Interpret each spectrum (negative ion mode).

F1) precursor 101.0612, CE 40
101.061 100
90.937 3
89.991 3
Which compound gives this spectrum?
The ion is C5H9O2-. A better scan would help confirm this. The spectrum may be mixed. Observed at 137 s.

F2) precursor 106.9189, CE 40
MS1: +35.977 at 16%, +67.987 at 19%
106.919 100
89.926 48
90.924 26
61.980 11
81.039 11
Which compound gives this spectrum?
Reads as inorganic or metal-containing ion. Observed at 139 s.

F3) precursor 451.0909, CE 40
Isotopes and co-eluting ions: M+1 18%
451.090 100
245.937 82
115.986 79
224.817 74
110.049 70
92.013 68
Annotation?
Reads as inorganic or metal-containing ion. Observed at 143 s.

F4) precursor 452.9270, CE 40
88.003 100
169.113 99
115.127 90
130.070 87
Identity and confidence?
Tentative composition C20H9Cl4O4-. A better scan would help confirm this. Much of the strong signal is not assigned to this ion. Observed at 151 s.

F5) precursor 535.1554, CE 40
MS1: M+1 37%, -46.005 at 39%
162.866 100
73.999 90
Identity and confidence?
The ion is C20H23N8O10-. A better scan would help confirm this. Much of the strong signal is not assigned to this ion. Observed at 174 s.

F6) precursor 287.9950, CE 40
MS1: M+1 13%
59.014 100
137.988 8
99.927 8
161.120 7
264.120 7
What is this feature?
Candidate ion formulas, none certain: C8H8N3O5P2- (61% of fragment height). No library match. Observed at 192 s.

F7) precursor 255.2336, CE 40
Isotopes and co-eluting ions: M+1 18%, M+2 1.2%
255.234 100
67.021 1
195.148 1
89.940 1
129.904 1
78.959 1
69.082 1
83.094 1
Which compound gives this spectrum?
Tentative composition C16H31O2-. Observed at 195 s.

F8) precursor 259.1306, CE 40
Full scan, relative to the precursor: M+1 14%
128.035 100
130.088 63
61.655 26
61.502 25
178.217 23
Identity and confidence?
Tentative composition C11H19N2O5-. Class: Carboxylic acids and derivatives. Observed at 207 s.
Assigned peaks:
130.088 C6H12NO2-
128.035 C5H6NO3-

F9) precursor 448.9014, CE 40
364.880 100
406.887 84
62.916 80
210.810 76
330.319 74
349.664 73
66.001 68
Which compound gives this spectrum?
Reads as inorganic or metal-containing ion. Observed at 215 s.

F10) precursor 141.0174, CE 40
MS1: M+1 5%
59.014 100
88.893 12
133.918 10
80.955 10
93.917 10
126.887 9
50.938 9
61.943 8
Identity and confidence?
Reads as inorganic or metal-containing ion. Observed at 238 s.

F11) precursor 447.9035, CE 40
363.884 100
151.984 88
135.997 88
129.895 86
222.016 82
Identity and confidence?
Reads as inorganic or metal-containing ion. Observed at 287 s.

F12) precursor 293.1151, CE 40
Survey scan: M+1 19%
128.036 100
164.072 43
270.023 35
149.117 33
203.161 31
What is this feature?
[M-H]- of C14H18N2O5; probably Glutamylphenylalanine, NC(CCC(=O)NC(Cc1ccccc1)C(=O)O)C(=O)O or a near isomer. Class: Carboxylic acids and derivatives. Observed at 297 s.
Possible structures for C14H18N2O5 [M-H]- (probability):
0.48 Glutamylphenylalanine, NC(CCC(=O)NC(Cc1ccccc1)C(=O)O)C(=O)O
0.52 something else
Assigned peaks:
164.072 C9H10NO2-
128.036 C5H6NO3-

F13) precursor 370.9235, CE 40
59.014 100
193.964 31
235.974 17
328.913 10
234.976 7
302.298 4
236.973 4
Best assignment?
Reads as inorganic or metal-containing ion. Observed at 305 s.

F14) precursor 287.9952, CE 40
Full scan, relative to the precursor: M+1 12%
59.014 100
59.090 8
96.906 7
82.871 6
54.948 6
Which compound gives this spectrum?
Candidate ion formulas, none certain: C8H8N3O5P2- (50% of fragment height). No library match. Observed at 315 s.

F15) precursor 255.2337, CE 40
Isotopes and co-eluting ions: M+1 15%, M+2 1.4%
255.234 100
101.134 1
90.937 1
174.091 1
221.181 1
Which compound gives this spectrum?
The ion is C16H31O2-. Observed at 328 s.

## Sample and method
Species: Mus musculus
Acquired on: Thermo Q Exactive HF hybrid Orbitrap
This injection: genotype: Shank3b knockout; material: anterior cingulate cortex; treatment: KO; chromatography: Reversed phase; Thermo Hypersil GOLD aQ (100 x 2.1mm,1.9um); sample source: Anterior Cingulate Cortex
Data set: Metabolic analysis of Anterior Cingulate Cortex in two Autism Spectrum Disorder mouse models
